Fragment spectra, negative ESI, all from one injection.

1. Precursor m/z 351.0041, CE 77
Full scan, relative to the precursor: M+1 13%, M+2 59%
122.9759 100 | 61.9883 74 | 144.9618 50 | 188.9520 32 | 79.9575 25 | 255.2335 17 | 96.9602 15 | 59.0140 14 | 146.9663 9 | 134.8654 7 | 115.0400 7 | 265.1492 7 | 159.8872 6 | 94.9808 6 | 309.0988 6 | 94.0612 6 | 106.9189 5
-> Likely inorganic or metal-containing ion. Retention time: 90 s.

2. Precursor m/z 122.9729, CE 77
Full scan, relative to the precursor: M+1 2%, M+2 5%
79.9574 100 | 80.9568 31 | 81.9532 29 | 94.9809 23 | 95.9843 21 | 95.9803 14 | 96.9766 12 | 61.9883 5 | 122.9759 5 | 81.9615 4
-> Likely inorganic or metal-containing ion. Retention time: 101 s.

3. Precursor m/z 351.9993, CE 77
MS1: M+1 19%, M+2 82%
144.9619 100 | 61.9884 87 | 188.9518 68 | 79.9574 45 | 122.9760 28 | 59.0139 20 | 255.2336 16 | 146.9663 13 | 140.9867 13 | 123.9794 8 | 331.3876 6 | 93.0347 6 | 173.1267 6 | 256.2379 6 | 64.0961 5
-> Likely inorganic or metal-containing ion. Retention time: 104 s.

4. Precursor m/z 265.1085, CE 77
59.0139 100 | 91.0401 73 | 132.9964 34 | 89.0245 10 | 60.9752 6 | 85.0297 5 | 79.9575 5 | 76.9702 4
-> By mass alone: 91.0401 C3H7O3-, 89.0245 C3H5O3-, 85.0297 C4H5O2-, 59.0139 C2H3O2-. No formula scored well. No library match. The spectrum may be mixed. Retention time: 125 s.

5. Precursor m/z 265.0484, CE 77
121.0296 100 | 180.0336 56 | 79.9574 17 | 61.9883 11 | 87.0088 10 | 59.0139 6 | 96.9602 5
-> By mass alone: 87.0088 C3H3O3-, 59.0139 C2H3O2-. No formula scored well. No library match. The spectrum may be mixed. Retention time: 151 s.

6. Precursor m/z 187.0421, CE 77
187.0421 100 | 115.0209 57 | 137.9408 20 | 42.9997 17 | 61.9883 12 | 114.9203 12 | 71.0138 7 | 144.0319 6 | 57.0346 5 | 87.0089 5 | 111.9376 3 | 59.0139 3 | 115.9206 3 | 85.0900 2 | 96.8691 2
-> By mass alone: 87.0089 C3H3O3-, 71.0138 C3H3O2-, 59.0139 C2H3O2-, 57.0346 C3H5O-. No formula scored well. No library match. Retention time: 157 s.

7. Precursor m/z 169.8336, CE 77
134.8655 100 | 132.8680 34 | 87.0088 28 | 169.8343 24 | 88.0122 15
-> Likely inorganic or metal-containing ion. Retention time: 171 s.

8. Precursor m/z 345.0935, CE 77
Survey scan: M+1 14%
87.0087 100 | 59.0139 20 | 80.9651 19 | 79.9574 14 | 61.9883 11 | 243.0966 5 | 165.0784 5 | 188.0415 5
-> By mass alone: 87.0087 C3H3O3-, 59.0139 C2H3O2-. No formula scored well. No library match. Retention time: 182 s.

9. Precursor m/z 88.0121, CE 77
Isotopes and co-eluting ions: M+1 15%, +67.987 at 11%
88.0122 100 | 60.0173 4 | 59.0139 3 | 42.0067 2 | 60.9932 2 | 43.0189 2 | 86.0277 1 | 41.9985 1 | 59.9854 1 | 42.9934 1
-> Ion formula C3H3O3-; adduct and structure open. The selected precursor is its M+1 isotope peak. Retention time: 185 s.

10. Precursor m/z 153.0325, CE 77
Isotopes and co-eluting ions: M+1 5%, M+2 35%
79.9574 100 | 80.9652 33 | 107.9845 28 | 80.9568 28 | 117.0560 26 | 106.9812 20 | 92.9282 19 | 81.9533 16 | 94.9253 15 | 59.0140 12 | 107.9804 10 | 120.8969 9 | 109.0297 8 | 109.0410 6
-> Best ion formula, uncertain: C5H10ClO3-. Much of the strong signal is not assigned to this ion. Retention time: 224 s.

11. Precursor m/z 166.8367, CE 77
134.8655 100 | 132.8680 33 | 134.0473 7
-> Likely inorganic or metal-containing ion. The spectrum may be mixed. Retention time: 226 s.

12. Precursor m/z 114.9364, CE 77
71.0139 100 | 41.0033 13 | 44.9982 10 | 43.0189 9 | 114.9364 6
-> No formula scored well. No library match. The spectrum may be mixed. Retention time: 239 s.

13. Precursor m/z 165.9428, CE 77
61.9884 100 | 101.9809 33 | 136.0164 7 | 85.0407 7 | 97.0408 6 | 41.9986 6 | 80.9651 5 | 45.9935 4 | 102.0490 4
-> No formula scored well. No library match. The spectrum may be mixed. Retention time: 253 s.

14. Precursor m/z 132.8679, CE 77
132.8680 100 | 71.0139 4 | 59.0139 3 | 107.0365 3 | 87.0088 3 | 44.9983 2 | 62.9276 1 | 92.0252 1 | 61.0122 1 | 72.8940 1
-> No formula scored well. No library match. Retention time: 261 s.

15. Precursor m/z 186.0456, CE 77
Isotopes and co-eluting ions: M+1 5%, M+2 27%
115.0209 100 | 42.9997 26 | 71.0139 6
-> No formula scored well. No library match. Retention time: 264 s.

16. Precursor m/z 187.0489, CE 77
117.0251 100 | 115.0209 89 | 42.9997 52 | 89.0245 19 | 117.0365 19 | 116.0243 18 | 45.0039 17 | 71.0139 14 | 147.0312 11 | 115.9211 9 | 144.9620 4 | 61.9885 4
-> By mass alone: 71.0139 C3H3O2-. No formula scored well. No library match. The spectrum may be mixed. Retention time: 265 s.

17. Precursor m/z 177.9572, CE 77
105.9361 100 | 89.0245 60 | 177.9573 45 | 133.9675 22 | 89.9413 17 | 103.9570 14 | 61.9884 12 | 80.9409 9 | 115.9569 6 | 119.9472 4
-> Likely inorganic or metal-containing ion. Retention time: 266 s.

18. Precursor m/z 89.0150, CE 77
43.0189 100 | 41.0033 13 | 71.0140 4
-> No formula scored well. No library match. The spectrum may be mixed. Retention time: 267 s.

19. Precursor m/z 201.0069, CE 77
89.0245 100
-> Best ion formula, uncertain: C4H9O7S-. Another ion of the same compound would help confirm this. The spectrum may be mixed. Retention time: 268 s.
Fragment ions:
89.0245 = C3H5O3-

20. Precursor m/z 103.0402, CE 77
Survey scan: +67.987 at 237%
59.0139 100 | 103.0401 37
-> Ion formula C4H7O3-; adduct and structure open. A better scan would help confirm this. Retention time: 272 s.
Fragment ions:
103.0401 = C4H7O3- precursor
59.0139 = C2H3O2-

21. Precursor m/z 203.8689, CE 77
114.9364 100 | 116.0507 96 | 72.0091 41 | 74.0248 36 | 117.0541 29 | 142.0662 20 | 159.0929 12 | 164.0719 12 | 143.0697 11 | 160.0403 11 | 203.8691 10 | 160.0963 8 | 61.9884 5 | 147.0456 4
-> No formula scored well. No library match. The spectrum may be mixed. Retention time: 300 s.

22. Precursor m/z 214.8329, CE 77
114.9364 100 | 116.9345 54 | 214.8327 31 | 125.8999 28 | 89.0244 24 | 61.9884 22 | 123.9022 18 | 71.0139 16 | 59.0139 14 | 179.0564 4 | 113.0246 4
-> Likely inorganic or metal-containing ion. The spectrum may be mixed. Retention time: 303 s.

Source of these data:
Species: Mus musculus
MS platform: Thermo orbitrap exploris 240
Preparation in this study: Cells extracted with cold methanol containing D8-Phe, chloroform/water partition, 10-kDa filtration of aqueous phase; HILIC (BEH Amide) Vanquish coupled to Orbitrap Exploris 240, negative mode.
Treatment: unlabeled BCAA
Material: differentiated brown adipocytes
Genotype: control (empty vector)
This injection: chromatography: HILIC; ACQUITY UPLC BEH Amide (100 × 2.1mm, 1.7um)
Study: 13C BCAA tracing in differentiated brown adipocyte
